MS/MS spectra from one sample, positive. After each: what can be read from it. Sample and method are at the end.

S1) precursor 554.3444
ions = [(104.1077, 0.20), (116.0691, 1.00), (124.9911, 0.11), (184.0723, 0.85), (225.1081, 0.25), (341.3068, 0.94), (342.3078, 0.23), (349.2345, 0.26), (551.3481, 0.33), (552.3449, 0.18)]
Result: Tentatively the lipid PC 18:0;O (C26H52NO9P, [M+H]+). Confidence 0.56. Eluted at 6.6 min.
Annotated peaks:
184.0723 C5H15NO4P+
116.0691 C5H10NO2+
104.1077 C5H14NO+

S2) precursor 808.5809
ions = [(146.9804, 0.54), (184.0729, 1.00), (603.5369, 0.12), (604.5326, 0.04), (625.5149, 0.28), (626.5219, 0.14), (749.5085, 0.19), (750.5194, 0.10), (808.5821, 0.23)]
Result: Probably PC 38:5, C46H82NO8P, as [M+H]+. This scan alone may not settle the call. Confidence 0.71. Eluted at 6.9 min.
Annotated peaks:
808.5821 C46H83NO8P+ (precursor)
749.5085 C43H74O8P+ (loss of C3H9N)
626.5219 C37H73NO4P+
604.5326 C38H70NO4+
603.5369 C39H71O4+
184.0729 C5H15NO4P+

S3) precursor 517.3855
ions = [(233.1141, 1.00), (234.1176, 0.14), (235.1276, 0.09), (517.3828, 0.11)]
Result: Likely formula C30H54O5 ([M+Na]+, ion C30H54NaO5+). Confidence 0.88. Eluted at 8.6 min.
Annotated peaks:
517.3828 C30H54NaO5+ (precursor)
233.1141 C12H18NaO3+

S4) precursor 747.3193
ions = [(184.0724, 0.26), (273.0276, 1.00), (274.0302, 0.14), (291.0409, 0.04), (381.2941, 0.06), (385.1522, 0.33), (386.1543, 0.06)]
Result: Composition C40H54NaO8P2+; not identified further. This scan alone may not settle the call. Confidence 0.95. Eluted at 7.0 min.
Possible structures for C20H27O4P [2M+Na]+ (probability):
2-Ethylhexyl diphenyl phosphate, CCCCC(CC)COP(=O)(Oc1ccccc1)Oc1ccccc1, p=0.30
octyl diphenyl phosphate, CCCCCCCCOP(=O)(Oc1ccccc1)Oc1ccccc1, p=0.03
not listed, p=0.67

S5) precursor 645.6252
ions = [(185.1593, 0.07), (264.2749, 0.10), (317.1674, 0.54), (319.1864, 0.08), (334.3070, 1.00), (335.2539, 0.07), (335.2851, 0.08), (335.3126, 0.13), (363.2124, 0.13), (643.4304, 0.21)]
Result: Ion formula probably C40H82N2NaO2+. This ion alone may not settle the call. Eluted at 8.3 min.

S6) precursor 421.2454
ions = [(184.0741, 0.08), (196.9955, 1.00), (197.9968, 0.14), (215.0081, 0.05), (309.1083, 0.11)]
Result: Likely formula C22H39O4P ([M+Na]+, ion C22H39NaO4P+). This scan alone may not settle the call. Confidence 0.85. Eluted at 7.9 min.
Annotated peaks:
196.9955 C6H7NaO4P+
Possible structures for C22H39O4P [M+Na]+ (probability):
bis(2-ethylhexyl) phenyl phosphate, CCCCC(CC)COP(=O)(OCC(CC)CCCC)Oc1ccccc1, p=0.13
bis(6-methylheptyl) phenyl phosphate, CC(C)CCCCCOP(=O)(OCCCCCC(C)C)Oc1ccccc1, p=0.11
dioctyl phenyl phosphate, CCCCCCCCOP(=O)(OCCCCCCCC)Oc1ccccc1, p=0.03
not listed, p=0.73

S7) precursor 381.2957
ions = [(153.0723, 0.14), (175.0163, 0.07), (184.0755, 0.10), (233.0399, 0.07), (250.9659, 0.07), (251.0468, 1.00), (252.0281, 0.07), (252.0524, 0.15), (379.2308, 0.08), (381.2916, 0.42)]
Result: Ion formula probably C23H41O4+. This scan alone may not settle the call. Some main peaks are unassigned, so the spectrum may be mixed. Eluted at 7.0 min.

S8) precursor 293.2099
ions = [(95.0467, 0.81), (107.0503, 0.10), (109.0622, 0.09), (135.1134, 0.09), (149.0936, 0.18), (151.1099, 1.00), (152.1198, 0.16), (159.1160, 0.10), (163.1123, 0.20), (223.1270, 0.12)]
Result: Ion formula probably C18H29O3+. Some main peaks are unassigned, so the spectrum may be mixed. Eluted at 6.5 min.

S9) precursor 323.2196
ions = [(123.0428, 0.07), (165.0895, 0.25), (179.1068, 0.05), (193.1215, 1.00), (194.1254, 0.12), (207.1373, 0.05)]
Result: Likely formula C19H30O4 ([M+H]+, ion C19H31O4+). This scan alone may not settle the call. Confidence 0.80. Eluted at 6.7 min.
Annotated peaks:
207.1373 C13H19O2+
193.1215 C12H17O2+
179.1068 C11H15O2+
165.0895 C10H13O2+
123.0428 C7H7O2+

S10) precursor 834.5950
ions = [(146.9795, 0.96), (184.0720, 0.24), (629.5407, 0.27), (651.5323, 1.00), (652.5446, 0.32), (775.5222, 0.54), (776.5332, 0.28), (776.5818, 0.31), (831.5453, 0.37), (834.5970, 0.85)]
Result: Likely formula C48H84NO8P ([M+H]+, ion C48H85NO8P+). Class: Glycerophospholipids. Confidence 0.76. Eluted at 8.9 min.
Annotated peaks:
834.5970 C48H85NO8P+ (precursor)
775.5222 C45H76O8P+ (loss of C3H9N)
184.0720 C5H15NO4P+

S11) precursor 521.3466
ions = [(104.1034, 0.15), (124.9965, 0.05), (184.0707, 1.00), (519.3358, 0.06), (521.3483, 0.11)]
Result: Ion formula probably C26H51NO7P+. What was isolated is the M+1 isotope of that ion. Eluted at 6.9 min.

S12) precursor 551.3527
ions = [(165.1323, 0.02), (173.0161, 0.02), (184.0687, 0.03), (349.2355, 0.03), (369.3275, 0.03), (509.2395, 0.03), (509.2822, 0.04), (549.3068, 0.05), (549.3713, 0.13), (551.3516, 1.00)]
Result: Ion formula probably C29H52NaO8+. This ion alone may not settle the call. Eluted at 7.1 min.

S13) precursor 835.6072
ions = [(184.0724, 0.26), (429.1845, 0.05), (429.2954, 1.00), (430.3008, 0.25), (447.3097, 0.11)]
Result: Ion formula probably C50H84NaO8+. Confidence 0.52. Eluted at 6.5 min.

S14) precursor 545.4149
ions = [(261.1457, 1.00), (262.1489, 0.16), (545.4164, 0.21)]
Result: Likely formula C32H58O5 ([M+Na]+, ion C32H58NaO5+). Confidence 0.88. Eluted at 8.7 min.
Possible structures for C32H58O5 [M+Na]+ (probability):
CCCCCCCCCCCCCCCCCC(=O)OC1CCC(C)C23OC(C)C(CC(O)C12C)C3O (in silico), p=0.04
CCCCCCCCCCCCCCCCCC(=O)OC1CCC(O)C2CC(=O)OC(C)CCCCC12 (in silico), p=0.03
CCCCCCCCCCCCCCCCCOC1OC2OC3(C)CCC4C(C)CCC(C1C)C24OO3 (in silico), p=0.03
not listed, p=0.90

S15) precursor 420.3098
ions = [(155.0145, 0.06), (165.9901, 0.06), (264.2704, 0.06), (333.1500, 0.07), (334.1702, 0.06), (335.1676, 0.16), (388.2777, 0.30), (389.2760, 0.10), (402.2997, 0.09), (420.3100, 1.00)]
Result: Mass differences fit H2O to 402.2997. Eluted at 7.8 min.

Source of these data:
Source given for the study: animalia
Acquired on: maXis
Preparation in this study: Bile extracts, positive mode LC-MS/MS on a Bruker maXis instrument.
Method: positive mode LC-MS/MS, maXis
Material: bile
Data set: Bile Extracts from over 1600 animals Positive mode
